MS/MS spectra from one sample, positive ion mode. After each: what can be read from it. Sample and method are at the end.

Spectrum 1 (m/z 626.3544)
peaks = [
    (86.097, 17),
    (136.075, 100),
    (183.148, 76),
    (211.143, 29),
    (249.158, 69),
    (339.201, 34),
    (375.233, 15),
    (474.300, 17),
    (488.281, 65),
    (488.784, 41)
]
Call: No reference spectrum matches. Formula: undetermined. Small ions: 86.097 C5H12N+. Often a marker: 86.097 (leucine or isoleucine immonium); isomers are possible. Eluted at 232 s.

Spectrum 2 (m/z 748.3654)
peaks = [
    (183.148, 52, "C10H19N2O+"),
    (185.091, 15, "C8H13N2O3+"),
    (203.101, 13),
    (205.096, 14, "C11H13N2O2+"),
    (211.143, 53, "C11H19N2O2+"),
    (316.131, 15),
    (318.179, 25),
    (415.232, 100),
    (416.235, 28),
    (546.271, 16)
]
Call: [M+H]+ of C35H53N7O9S; a weak lead is CSCCC(NC(=O)C(NC(=O)C(N)C(C)O)C(C)O)C(=O)N1CCCC1C(=O)NC(CC(C)C)C(=O)NC(Cc1c[nH]c2ccccc12)C(=O)O or something close to it. Confidence 0.56. Eluted at 233 s.
Possible structures for C35H53N7O9S [M+H]+ (probability): CSCCC(NC(=O)C(NC(=O)C(N)C(C)O)C(C)O)C(=O)N1CCCC1C(=O)NC(CC(C)C)C(=O)NC(Cc1c[nH]c2ccccc12)C(=O)O (0.56); CCC(C)C(NC(=O)C1CCCN1C(=O)C(CCSC)NC(=O)C(NC(=O)C(N)C(C)O)C(C)O)C(=O)NC(Cc1c[nH]c2ccccc12)C(=O)O (in silico) (0.05); not listed (0.39)

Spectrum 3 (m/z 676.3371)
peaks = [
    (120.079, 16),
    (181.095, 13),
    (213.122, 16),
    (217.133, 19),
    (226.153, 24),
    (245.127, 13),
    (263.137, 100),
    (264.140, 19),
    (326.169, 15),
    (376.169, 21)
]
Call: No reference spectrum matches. Formula: undetermined. Eluted at 237 s.

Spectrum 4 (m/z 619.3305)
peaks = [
    (120.080, 76),
    (217.132, 32, "C13H17N2O+"),
    (219.148, 100, "C13H19N2O+"),
    (220.151, 16),
    (227.101, 38),
    (245.127, 21, "C14H17N2O2+"),
    (247.142, 58, "C14H19N2O2+"),
    (326.169, 33, "C15H24N3O5+"),
    (351.201, 25),
    (460.745, 17)
]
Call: Ion formula probably C33H43N6O6+. Confidence 0.69. Eluted at 238 s.

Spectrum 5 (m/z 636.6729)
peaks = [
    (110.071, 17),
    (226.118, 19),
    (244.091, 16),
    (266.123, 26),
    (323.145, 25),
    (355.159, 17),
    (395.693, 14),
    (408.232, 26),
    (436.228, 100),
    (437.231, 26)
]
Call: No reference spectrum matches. Formula: undetermined. Eluted at 239 s.

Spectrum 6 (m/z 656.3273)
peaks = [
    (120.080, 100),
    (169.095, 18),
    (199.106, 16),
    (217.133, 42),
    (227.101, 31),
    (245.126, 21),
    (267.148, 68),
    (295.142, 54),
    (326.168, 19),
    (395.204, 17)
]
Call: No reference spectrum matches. Formula: undetermined. Eluted at 240 s.

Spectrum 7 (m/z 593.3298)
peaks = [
    (343.164, 66),
    (344.171, 100),
    (345.174, 22),
    (462.265, 7, "C29H36NO4+"),
    (468.247, 24),
    (469.253, 21, "C28H37O6+"),
    (470.257, 6),
    (591.315, 5),
    (593.330, 41, "C33H45N4O6+ (precursor)")
]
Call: Likely formula C33H44N4O6 ([M+H]+, ion C33H45N4O6+). Likely class: Tetrapyrroles and derivatives. Confidence 0.88. Eluted at 247 s.
Possible structures for C33H44N4O6 [M+H]+ (probability): CCC1=C(C)C(=O)NC1CC1=NC(=Cc2[nH]c(CC3NC(=O)C(CC)C3C)c(C)c2CCC(=O)O)C(CCC(=O)O)=C1C (in silico) (0.12); CCC=C(C)C(Cc1[nH]c(C=C2N=C(CC3NC(=O)C(C)=C3CC)C(C)=C2CCC(=O)O)c(CCC(=O)O)c1C)NC=O (0.04); not listed (0.84)

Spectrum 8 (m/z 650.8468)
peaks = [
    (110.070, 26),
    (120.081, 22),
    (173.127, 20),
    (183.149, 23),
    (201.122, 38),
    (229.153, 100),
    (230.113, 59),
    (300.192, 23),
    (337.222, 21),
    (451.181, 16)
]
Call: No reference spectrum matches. Formula: undetermined. Eluted at 247 s.

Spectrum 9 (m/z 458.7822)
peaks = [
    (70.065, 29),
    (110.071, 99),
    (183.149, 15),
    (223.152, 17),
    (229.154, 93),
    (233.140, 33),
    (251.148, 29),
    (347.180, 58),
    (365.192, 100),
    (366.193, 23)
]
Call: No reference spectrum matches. Formula: undetermined. Small ions: 70.065 C4H8N+. Often a marker: 70.065 (proline immonium); isomers are possible. Eluted at 250 s.

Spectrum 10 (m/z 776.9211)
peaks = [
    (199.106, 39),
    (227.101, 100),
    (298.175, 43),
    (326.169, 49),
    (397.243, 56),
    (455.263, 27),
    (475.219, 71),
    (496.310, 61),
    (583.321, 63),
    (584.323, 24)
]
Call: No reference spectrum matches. Formula: undetermined. Eluted at 267 s.

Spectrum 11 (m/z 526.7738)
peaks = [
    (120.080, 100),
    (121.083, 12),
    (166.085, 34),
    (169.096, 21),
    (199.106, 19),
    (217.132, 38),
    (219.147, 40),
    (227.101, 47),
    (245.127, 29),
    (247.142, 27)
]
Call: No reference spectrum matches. Formula: undetermined. Eluted at 267 s.

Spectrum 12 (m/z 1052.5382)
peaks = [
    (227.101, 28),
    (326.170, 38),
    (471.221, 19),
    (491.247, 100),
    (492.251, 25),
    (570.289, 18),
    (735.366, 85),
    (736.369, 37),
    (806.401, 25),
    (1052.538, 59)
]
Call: [M+H]+ of C55H73N9O12; a weak lead is CC(NC(=O)C(NC(=O)C(N)Cc1ccccc1)C(C)C)C(=O)N1CCCC1C(=O)NC(Cc1ccccc1)C(=O)N1CCCC1C(=O)NC(CCC(=O)O)C(=O)NC(C(=O)NC(Cc1ccccc1)C(=O)O)C(C)C or something close to it. This scan alone may not settle the call. Confidence 0.61. Eluted at 268 s.
Possible structures for C55H73N9O12 [M+H]+ (probability): CC(NC(=O)C(NC(=O)C(N)Cc1ccccc1)C(C)C)C(=O)N1CCCC1C(=O)NC(Cc1ccccc1)C(=O)N1CCCC1C(=O)NC(CCC(=O)O)C(=O)NC(C(=O)NC(Cc1ccccc1)C(=O)O)C(C)C (0.61); not listed (0.39)

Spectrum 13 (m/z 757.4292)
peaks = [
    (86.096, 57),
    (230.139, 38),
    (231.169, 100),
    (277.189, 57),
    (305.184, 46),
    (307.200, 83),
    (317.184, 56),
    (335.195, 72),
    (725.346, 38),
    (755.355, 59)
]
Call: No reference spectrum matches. Formula: undetermined. Small ions: 86.096 C5H12N+. Often a marker: 86.096 (leucine or isoleucine immonium); isomers are possible. Eluted at 271 s.

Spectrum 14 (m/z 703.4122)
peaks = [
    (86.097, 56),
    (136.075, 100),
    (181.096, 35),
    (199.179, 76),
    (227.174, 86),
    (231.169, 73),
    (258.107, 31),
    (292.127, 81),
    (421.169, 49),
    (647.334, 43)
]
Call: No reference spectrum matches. Formula: undetermined. Small ions: 86.097 C5H12N+. Often a marker: 86.097 (leucine or isoleucine immonium); isomers are possible. Eluted at 276 s.

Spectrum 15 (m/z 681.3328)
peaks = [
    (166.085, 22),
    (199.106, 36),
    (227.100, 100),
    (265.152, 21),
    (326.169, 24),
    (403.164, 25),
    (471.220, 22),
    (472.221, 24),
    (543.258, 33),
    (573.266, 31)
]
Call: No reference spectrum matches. Formula: undetermined. Eluted at 277 s.

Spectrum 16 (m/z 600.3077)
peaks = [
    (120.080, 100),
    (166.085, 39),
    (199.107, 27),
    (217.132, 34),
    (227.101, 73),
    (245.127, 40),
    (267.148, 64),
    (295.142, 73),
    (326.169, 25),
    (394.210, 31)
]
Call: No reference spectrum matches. Formula: undetermined. Eluted at 284 s.

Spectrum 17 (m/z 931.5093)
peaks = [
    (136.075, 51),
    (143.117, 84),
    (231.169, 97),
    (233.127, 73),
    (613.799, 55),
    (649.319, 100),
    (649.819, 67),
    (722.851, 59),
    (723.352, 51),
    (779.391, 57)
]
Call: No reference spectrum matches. Formula: undetermined. Eluted at 290 s.

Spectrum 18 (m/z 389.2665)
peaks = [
    (133.100, 28, "C10H13+"),
    (135.116, 18, "C10H15+"),
    (145.100, 19, "C11H13+"),
    (147.116, 26, "C11H15+"),
    (159.116, 56, "C12H15+"),
    (161.131, 18, "C12H17+"),
    (199.146, 19, "C15H19+"),
    (337.251, 24),
    (353.244, 22, "C24H33O2+ loss of 2 H2O"),
    (355.261, 100)
]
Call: The ion is C24H37O4+. Confidence 1.00. Eluted at 296 s.

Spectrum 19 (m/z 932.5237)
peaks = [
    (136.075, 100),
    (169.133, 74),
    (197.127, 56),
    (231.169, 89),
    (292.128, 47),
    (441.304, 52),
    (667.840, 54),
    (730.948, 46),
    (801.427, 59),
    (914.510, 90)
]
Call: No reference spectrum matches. Formula: undetermined. Losses from the precursor: H2O to 914.510. Eluted at 300 s.

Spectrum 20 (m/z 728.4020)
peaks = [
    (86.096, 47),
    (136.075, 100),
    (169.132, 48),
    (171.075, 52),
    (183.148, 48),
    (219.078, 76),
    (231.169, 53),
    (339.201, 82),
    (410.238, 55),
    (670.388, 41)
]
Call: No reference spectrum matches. Formula: undetermined. Small ions: 86.096 C5H12N+. Often a marker: 86.096 (leucine or isoleucine immonium); isomers are possible. Eluted at 304 s.

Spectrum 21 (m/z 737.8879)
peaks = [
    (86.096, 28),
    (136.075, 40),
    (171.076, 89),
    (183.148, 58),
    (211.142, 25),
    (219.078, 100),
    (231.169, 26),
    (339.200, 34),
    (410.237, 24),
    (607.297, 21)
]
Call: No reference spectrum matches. Formula: undetermined. Small ions: 86.096 C5H12N+. Often a marker: 86.096 (leucine or isoleucine immonium); isomers are possible. Eluted at 304 s.

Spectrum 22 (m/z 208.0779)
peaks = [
    (152.017, 3, "C7H6NOS+ loss of C4H8"),
    (165.023, 65),
    (166.026, 5),
    (178.031, 35, "C9H8NOS+ loss of C2H6"),
    (192.046, 12, "C10H10NOS+ loss of CH4"),
    (193.054, 19),
    (208.078, 100, "C11H14NOS+ (precursor)")
]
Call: Likely formula C11H13NOS ([M+H]+, ion C11H14NOS+). This scan alone may not settle the call. Confidence 0.89. Eluted at 306 s.

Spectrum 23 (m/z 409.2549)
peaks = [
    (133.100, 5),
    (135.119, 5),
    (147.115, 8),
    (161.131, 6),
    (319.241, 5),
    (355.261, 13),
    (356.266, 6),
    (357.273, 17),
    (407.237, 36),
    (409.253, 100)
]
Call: Ion formula probably C23H37O6+. This scan alone may not settle the call. Eluted at 336 s.

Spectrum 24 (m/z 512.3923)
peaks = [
    (102.089, 10, "C5H12NO+"),
    (123.116, 22, "C9H15+"),
    (255.230, 43, "C16H31O2+"),
    (256.235, 6),
    (312.290, 100, "C19H38NO2+"),
    (313.292, 30),
    (338.304, 9, "C21H40NO2+"),
    (512.396, 14, "C29H54NO6+ (precursor)")
]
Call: Likely formula C29H53NO6 ([M+H]+, ion C29H54NO6+). Confidence 0.75. Eluted at 417 s.
Possible structures for C29H53NO6 [M+H]+ (probability): CCCCCCCCCCCCCC(=O)OCCN1C(C)(C)CC(OC(=O)CCC(=O)O)CC1(C)C (in silico) (0.17); not listed (0.83)

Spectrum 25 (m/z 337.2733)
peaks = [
    (67.055, 22, "C5H7+"),
    (81.070, 74, "C6H9+"),
    (91.055, 24, "C7H7+"),
    (93.070, 28, "C7H9+"),
    (95.086, 100, "C7H11+"),
    (105.070, 22, "C8H9+"),
    (107.085, 24, "C8H11+"),
    (109.101, 50, "C8H13+"),
    (133.100, 26, "C10H13+"),
    (337.273, 73, "C21H37O3+ (precursor)")
]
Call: Tentatively the lipid MG 18:2 (C21H38O4, [M+H-H2O]+). Confidence 0.58. Eluted at 454 s.

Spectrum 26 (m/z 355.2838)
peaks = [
    (81.070, 68, "C6H9+"),
    (95.086, 100, "C7H11+"),
    (109.101, 81, "C8H13+"),
    (121.101, 37, "C9H13+"),
    (123.116, 42, "C9H15+"),
    (133.100, 48, "C10H13+"),
    (147.117, 41, "C11H15+"),
    (161.132, 39, "C12H17+"),
    (245.226, 52, "C18H29+"),
    (263.237, 70, "C18H31O+ loss of C3H8O3")
]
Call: Likely formula C21H38O4 ([M+H]+, ion C21H39O4+). Confidence 0.95. Eluted at 454 s.

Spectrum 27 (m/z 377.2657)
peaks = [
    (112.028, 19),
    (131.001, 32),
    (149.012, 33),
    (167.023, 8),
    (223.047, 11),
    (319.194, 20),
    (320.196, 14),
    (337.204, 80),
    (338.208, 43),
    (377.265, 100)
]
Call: The ion is C21H38NaO4+. Another ion of the same compound would help confirm this. Much of the strong signal is not assigned to this ion. Eluted at 454 s.

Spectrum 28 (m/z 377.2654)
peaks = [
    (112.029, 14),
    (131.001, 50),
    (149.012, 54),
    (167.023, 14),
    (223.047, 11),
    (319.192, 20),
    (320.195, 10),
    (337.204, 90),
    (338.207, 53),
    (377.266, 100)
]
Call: The ion is C21H38NaO4+. Another ion of the same compound would help confirm this. Much of the strong signal is not assigned to this ion. Eluted at 455 s.

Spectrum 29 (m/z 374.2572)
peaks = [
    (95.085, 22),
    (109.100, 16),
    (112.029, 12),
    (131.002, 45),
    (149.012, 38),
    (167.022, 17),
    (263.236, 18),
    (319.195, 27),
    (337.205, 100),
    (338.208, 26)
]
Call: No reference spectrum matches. Formula: undetermined. Eluted at 456 s.

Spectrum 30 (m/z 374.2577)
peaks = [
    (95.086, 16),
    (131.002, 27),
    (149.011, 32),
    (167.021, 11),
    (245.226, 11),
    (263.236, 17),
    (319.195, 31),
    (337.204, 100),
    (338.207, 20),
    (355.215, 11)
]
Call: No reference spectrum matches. Formula: undetermined. Small ions: 95.086 C7H11+. Eluted at 457 s.

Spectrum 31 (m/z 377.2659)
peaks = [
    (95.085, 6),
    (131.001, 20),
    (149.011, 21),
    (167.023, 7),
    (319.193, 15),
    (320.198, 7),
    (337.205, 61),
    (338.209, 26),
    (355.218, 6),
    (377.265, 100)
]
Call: Ion formula probably C21H38NaO4+. Another ion of the same compound would help confirm this. Much of the strong signal is not assigned to this ion. Eluted at 459 s.

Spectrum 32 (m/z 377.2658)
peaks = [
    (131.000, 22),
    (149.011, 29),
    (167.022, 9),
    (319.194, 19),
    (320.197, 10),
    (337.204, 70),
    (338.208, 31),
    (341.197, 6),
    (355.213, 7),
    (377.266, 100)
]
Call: Ion formula probably C21H38NaO4+. Another ion of the same compound would help confirm this. Much of the strong signal is not assigned to this ion. Eluted at 460 s.

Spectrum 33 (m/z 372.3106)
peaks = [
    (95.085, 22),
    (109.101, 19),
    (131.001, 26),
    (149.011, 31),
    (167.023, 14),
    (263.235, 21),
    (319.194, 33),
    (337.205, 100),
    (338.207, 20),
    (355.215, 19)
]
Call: The ion is C21H42NO4+. This scan alone may not settle the call. Much of the strong signal is not assigned to this ion. Eluted at 461 s.

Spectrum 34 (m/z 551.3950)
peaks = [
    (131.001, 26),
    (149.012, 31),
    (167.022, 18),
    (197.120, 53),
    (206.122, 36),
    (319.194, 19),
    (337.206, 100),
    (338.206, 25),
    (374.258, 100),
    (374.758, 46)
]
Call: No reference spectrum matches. Formula: undetermined. Eluted at 461 s.

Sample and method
Organism: Mus musculus
Acquired on: impact
Study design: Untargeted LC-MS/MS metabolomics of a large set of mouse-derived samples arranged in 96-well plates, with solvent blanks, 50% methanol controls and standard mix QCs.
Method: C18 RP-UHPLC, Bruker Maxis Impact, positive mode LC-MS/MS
